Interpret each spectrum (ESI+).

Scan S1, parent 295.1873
71.049[234](C4H7O+) 81.070[252](C6H9+) 95.086[239](C7H11+) 121.101[227] 123.117[292](C9H15+)
125.060[364](C7H9O2+) 127.112[227](C8H15O+) 209.117[1000] 211.076[227] 237.091[232]
Annotation: C15H28NaO4+; most likely C15H28O4 as [M+Na]+. No structure assigned. Another ion of the same compound would help confirm this. Observed at 147 s.

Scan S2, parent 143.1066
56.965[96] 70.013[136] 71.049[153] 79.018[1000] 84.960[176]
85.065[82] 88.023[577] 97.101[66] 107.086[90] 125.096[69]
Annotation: C8H15O2+; most likely C8H14O2 as [M+H]+. No structure assigned. Some main peaks are unassigned, so the spectrum may be mixed. Observed at 147 s.

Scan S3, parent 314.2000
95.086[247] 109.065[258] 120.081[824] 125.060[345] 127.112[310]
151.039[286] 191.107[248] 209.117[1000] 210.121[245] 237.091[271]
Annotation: Low-mass fragments fit 120.081 C8H10N+, 109.065 C7H9O+, 95.086 C7H11+. Commonly read as 120.081 (phenylalanine immonium), though other structures fit. Observed at 147 s.

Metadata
Source: Homo sapiens
Acquired on: Q Exactive
Study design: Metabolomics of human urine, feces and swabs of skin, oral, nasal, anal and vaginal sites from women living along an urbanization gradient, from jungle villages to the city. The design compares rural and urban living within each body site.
Material: vagina
Method: C18 positive ESI, Q Exactive
Extract: ethanol-water (9:1)
Clinical group: healthy
Study: Amerindians UrbanizationGradient
